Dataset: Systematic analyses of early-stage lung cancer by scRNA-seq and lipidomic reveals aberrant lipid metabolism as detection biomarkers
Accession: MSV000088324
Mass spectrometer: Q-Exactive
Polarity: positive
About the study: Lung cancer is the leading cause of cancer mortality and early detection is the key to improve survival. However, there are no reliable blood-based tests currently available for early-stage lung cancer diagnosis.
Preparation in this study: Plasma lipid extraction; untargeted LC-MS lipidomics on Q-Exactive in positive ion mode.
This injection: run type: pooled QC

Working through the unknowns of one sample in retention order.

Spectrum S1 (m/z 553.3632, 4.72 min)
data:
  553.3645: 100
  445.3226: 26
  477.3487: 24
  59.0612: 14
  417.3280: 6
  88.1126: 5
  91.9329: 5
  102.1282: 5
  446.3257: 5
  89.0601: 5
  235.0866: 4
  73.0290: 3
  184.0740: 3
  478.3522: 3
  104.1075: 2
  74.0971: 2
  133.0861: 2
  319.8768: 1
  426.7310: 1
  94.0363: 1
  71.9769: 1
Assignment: By mass alone: 104.1075 C5H14NO+, 102.1282 C6H16N+, 89.0601 C4H9O2+, 88.1126 C5H14N+, 74.0971 C4H12N+, 73.0290 C3H5O2+, 59.0612 C2H7N2+. Commonly read as 89.0601 (polyethylene glycol unit), though other structures fit. Tentative formulas, best first: C33H49N2O5+ (85% of fragment height). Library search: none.

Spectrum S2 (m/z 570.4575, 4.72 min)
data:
  89.0603: 100  # C4H9O2+
  59.0612: 92
  88.1127: 64
  133.0862: 48  # C6H13O3+
  371.2279: 46  # C16H35O9+ (C13H29N lost)
  91.9300: 23
  467.2125: 18
  570.4562: 17  # precursor
  177.1122: 17  # C8H17O4+
  74.0970: 15
  317.1245: 13
  87.0447: 13  # C4H7O2+
  227.2014: 5  # C14H27O2+
  102.1280: 4
  473.5663: 3
  368.1039: 3
  283.1728: 3
  369.7608: 3
  71.0865: 3
  73.0292: 3
Assignment: Best ion formula, uncertain: C29H64NO9+. This spectrum alone may not be enough to confirm it.

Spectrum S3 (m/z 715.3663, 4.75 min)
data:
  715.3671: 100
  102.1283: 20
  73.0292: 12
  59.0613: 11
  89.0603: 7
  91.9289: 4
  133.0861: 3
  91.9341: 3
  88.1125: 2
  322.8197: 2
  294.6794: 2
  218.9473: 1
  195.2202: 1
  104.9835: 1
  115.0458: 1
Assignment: By mass alone: 102.1283 C6H16N+, 89.0603 C4H9O2+, 88.1125 C5H14N+, 73.0292 C3H5O2+, 59.0613 C2H7N2+. Commonly read as 89.0603 (polyethylene glycol unit), though other structures fit. No confident formula. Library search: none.

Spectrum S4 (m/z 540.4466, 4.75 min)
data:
  89.0604: 100
  59.0612: 98
  103.0395: 80  # C4H7O3+
  327.2019: 63  # C14H31O8+
  133.0861: 54
  315.1277: 32
  88.1126: 20
  540.4426: 16
  73.0290: 14  # C3H5O2+
  177.1125: 12
  91.9302: 11
  57.0706: 9  # C4H9+
  71.0862: 5  # C5H11+
  85.1016: 4  # C6H13+
  134.0893: 4
  328.2032: 3
  87.0448: 3
  69.0706: 3
  102.1284: 3
  200.8627: 2
  361.3132: 2
  177.9407: 2
Assignment: Likely formula C28H58O8 ([M+NH4]+, ion C28H62NO8+).
Structure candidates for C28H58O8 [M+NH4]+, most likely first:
  CCCCCCCCCCCCCCOCCOCCOCCOCCOCCOCCOCCO: 0.38
  CCCCCCCCCCCCC(C)OCCOCCOCCOCCOCCOCCOCCO (in silico): 0.03
  none of these: 0.59

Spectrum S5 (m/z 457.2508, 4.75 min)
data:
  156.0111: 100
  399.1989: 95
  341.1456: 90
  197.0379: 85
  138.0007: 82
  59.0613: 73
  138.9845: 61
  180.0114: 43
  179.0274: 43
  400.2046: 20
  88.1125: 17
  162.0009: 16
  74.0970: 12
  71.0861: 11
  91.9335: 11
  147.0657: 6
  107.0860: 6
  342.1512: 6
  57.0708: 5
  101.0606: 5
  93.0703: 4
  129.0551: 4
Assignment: By mass alone: 107.0860 C8H11+, 88.1125 C5H14N+, 74.0970 C4H12N+, 71.0861 C5H11+, 59.0613 C2H7N2+, 57.0708 C4H9+. Tentative formulas, best first: C26H37N2O3S+ (89% of fragment height). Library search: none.

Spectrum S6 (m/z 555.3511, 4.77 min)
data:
  109.0289: 100  # C6H5O2+
  127.0393: 48  # C6H7O3+
  169.0497: 27  # C8H9O4+
  59.0613: 24
  71.0863: 16  # C5H11+
  57.0707: 16  # C4H9+
  95.0862: 14  # C7H11+
  81.0342: 13  # C5H5O+
  155.1431: 12  # C10H19O+
  85.1019: 10  # C6H13+
  97.0291: 9  # C5H5O2+
  81.0706: 9  # C6H9+
  139.0393: 5  # C7H7O3+
  183.1752: 5  # C12H23O+
  109.1018: 5  # C8H13+
  89.0604: 4  # C4H9O2+
  67.0551: 4  # C5H7+
  110.0321: 3
  127.1119: 3
  91.9326: 3
  73.0293: 3
Assignment: Best ion formula, uncertain: C30H51O9+.

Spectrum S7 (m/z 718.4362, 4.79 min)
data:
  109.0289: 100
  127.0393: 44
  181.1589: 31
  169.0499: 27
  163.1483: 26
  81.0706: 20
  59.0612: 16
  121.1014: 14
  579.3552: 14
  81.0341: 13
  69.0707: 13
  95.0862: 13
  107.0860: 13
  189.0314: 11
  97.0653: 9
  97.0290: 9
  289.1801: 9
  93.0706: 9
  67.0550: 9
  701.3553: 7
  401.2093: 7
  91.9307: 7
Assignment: By mass alone: 163.1483 C12H19+, 121.1014 C9H13+, 107.0860 C8H11+, 95.0862 C7H11+, 93.0706 C7H9+, 81.0706 C6H9+, 81.0341 C5H5O+, 69.0707 C5H9+, 67.0550 C5H7+, 59.0612 C2H7N2+. No confident formula. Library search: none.

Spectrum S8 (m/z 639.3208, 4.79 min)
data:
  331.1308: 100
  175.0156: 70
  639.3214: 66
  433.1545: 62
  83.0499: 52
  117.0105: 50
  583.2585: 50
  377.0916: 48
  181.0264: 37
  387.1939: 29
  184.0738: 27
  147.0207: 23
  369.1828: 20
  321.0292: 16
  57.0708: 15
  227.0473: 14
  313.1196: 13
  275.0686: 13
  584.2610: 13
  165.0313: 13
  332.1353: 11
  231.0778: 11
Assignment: Mass differences fit C4H8 to 583.2585. By mass alone: 83.0499 C5H7O+, 57.0708 C4H9+. Tentative formulas, best first: C33H53O8P2+ (97% of fragment height). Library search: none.

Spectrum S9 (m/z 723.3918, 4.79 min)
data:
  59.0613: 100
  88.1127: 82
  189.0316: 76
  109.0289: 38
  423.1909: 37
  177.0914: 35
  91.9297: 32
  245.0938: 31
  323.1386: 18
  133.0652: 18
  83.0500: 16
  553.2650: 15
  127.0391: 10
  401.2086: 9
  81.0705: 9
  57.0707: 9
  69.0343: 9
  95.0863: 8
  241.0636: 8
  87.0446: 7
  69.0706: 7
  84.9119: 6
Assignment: By mass alone: 95.0863 C7H11+, 88.1127 C5H14N+, 87.0446 C4H7O2+, 83.0500 C5H7O+, 81.0705 C6H9+, 69.0706 C5H9+, 69.0343 C4H5O+, 59.0613 C2H7N2+, 57.0707 C4H9+. No confident formula. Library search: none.

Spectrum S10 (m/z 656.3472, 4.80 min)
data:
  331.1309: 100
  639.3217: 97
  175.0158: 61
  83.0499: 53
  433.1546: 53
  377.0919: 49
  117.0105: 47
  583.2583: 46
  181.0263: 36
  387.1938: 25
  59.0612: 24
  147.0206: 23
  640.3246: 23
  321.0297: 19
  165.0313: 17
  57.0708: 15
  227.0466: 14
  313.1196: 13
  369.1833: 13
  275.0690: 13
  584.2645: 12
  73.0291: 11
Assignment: Mass differences fit NH3 to 639.3217. By mass alone: 83.0499 C5H7O+, 73.0291 C3H5O2+, 59.0612 C2H7N2+, 57.0708 C4H9+. No confident formula. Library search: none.

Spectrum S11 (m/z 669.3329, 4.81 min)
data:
  181.0262: 100  # C5H10O5P+
  669.3315: 86  # precursor
  83.0498: 74  # C5H7O+
  313.1200: 53  # C15H22O5P+
  369.1827: 51  # C19H30O5P+
  613.2696: 47  # C30H47O9P2+ (C4H8 lost)
  189.0313: 29  # C7H10O4P+
  227.0468: 23  # C10H12O4P+
  557.2077: 18  # C26H39O9P2+ (C8H16 lost)
  147.1170: 14  # C11H15+
  57.0707: 12  # C4H9+
  283.1095: 12  # C14H20O4P+
  614.2715: 11
  175.0159: 10  # C6H8O4P+
  245.0934: 8  # C11H18O4P+
  370.1862: 7
  257.0578: 6  # C11H14O5P+
  129.0702: 6  # C10H9+
  241.0634: 6  # C11H14O4P+
  147.0806: 5  # C10H11O+
  55.0551: 5  # C4H7+
  314.1241: 4
Assignment: Likely formula C34H54O9P2 ([M+H]+, ion C34H55O9P2+).
Structure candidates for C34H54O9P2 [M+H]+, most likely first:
  COP(=O)(OCC1(CO)COP(=O)(Oc2ccc(C(C)(C)C)cc2C(C)(C)C)OC1)Oc1ccc(C(C)(C)C)cc1C(C)(C)C (in silico): 0.19
  none of these: 0.81

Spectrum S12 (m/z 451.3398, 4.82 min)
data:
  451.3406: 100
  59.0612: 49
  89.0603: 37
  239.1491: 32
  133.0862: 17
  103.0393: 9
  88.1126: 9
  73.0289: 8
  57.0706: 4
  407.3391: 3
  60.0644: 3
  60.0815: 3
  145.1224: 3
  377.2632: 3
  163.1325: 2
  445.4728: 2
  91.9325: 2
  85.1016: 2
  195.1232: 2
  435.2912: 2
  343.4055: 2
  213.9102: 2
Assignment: By mass alone: 103.0393 C4H7O3+, 89.0603 C4H9O2+, 88.1126 C5H14N+, 73.0289 C3H5O2+, 60.0815 C3H10N+, 59.0612 C2H7N2+, 57.0706 C4H9+. Commonly read as 89.0603 (polyethylene glycol unit), though other structures fit. No confident formula. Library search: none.

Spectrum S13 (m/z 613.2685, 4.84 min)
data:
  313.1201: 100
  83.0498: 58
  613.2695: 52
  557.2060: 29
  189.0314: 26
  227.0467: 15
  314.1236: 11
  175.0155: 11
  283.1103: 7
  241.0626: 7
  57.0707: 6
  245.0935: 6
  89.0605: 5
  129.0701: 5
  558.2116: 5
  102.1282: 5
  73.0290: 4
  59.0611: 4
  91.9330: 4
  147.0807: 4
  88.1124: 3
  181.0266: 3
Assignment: Mass differences fit C4H8 to 557.2060. By mass alone: 129.0701 C10H9+, 89.0605 C4H9O2+, 83.0498 C5H7O+, 57.0707 C4H9+. No confident formula. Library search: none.

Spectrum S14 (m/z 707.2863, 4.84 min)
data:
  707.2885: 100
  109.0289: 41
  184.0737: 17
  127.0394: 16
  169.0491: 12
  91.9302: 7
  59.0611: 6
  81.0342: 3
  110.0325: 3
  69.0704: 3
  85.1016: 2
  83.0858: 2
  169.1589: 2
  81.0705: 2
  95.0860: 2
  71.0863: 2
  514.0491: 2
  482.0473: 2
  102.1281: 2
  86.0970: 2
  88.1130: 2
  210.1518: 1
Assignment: By mass alone: 81.0342 C5H5O+, 69.0704 C5H9+, 59.0611 C2H7N2+. No confident formula. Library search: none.

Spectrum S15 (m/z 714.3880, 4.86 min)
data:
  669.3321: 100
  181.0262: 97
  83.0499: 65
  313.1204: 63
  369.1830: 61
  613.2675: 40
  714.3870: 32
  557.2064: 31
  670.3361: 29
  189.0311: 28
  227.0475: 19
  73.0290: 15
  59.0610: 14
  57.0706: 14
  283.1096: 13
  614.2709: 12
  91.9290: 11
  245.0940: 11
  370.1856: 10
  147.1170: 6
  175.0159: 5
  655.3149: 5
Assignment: Mass differences fit C2H7N to 669.3321. By mass alone: 147.1170 C11H15+, 83.0499 C5H7O+, 73.0290 C3H5O2+, 59.0610 C2H7N2+, 57.0706 C4H9+. No confident formula. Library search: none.

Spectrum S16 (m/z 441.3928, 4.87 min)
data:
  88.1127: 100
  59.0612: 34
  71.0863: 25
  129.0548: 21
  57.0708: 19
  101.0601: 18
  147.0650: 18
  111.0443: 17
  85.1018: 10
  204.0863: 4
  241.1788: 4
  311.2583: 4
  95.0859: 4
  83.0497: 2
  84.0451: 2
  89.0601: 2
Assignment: Likely formula C27H52O4 ([M+H]+, ion C27H53O4+). Some main peaks are unassigned, so the spectrum may be mixed.

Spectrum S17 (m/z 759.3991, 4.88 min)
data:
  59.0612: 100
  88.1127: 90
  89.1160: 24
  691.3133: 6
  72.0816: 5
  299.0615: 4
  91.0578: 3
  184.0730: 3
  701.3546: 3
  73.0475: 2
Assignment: By mass alone: 88.1127 C5H14N+, 72.0816 C4H10N+, 59.0612 C2H7N2+. No confident formula. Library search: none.

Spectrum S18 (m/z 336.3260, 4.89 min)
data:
  59.0613: 100
  319.3009: 96  # C22H39O+ (NH3 lost)
  95.0861: 84  # C7H11+
  336.3262: 83  # precursor
  81.0706: 73  # C6H9+
  69.0707: 69  # C5H9+
  83.0860: 58  # C6H11+
  109.1016: 51  # C8H13+
  67.0551: 50  # C5H7+
  97.1018: 46  # C7H13+
  301.2898: 40  # C22H37+ (H2O + NH3 lost)
  123.1170: 32  # C9H15+
  55.0550: 29  # C4H7+
  93.0704: 25  # C7H9+
  57.0707: 22  # C4H9+
  121.1012: 15  # C9H13+
  103.0756: 15
  71.0862: 14  # C5H11+
  107.0858: 12  # C8H11+
  133.1016: 12  # C10H13+
  135.1174: 11  # C10H15+
  91.0549: 9  # C7H7+
Assignment: Composition C22H42NO+; not identified further. This scan alone may not settle the call.

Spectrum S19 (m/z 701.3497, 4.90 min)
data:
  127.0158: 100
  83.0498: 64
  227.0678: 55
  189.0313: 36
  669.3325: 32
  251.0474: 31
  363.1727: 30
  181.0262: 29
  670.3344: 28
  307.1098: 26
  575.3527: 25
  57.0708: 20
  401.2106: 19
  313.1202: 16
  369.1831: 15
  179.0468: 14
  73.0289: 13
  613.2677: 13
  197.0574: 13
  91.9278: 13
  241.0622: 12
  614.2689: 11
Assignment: By mass alone: 83.0498 C5H7O+, 73.0289 C3H5O2+, 57.0708 C4H9+. No confident formula. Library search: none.

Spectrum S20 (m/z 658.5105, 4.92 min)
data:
  89.0603: 100  # C4H9O2+
  133.0862: 55  # C6H13O3+
  459.2820: 43  # C20H43O11+ (C13H29N lost)
  59.0611: 26
  658.5085: 18  # precursor
  104.1075: 9
  73.0292: 8  # C3H5O2+
  177.1124: 7  # C8H17O4+
  203.0084: 7
  87.0446: 7  # C4H7O2+
  317.1254: 7
  172.0323: 6
  131.0704: 6  # C6H11O3+
  86.0970: 6
  202.7935: 5
  107.9074: 5
  91.9297: 4
  57.0708: 4  # C4H9+
  347.8968: 4
  175.8943: 4
  204.0119: 4
  135.1655: 4
Assignment: Best ion formula, uncertain: C33H72NO11+. Class: Organooxygen compounds.
Structure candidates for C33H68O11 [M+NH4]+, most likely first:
  C13-Alcohol-10-ethoxylate, CCCCCCCCCCCCCOCCOCCOCCOCCOCCOCCOCCOCCOCCOCCO: 0.22
  CCCCCCCCCCCC(C)OCCOCCOCCOCCOCCOCCOCCOCCOCCOCCO: 0.16
  none of these: 0.62

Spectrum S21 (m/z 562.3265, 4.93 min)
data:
  104.1075: 100  # C5H14NO+
  562.3276: 49  # precursor
  503.2535: 19  # C23H45KO7P+ (C3H9N lost)
  86.0971: 19  # C5H12N+
  91.9288: 4
  59.0612: 4
  105.1110: 4
  504.2570: 3
  60.0816: 2
Assignment: Tentatively the lipid LPC 18:0 (C26H54NO7P, [M+K]+).

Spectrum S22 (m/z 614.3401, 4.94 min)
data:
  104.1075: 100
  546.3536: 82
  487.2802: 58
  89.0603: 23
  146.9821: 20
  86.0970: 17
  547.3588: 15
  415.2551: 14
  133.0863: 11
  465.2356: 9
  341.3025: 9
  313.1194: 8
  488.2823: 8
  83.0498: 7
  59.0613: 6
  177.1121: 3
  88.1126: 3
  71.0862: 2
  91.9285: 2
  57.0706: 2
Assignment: By mass alone: 104.1075 C5H14NO+, 89.0603 C4H9O2+, 86.0970 C5H12N+, 83.0498 C5H7O+, 59.0613 C2H7N2+. Commonly read as 104.1075 (choline), 89.0603 (polyethylene glycol unit), though other structures fit. No confident formula. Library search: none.
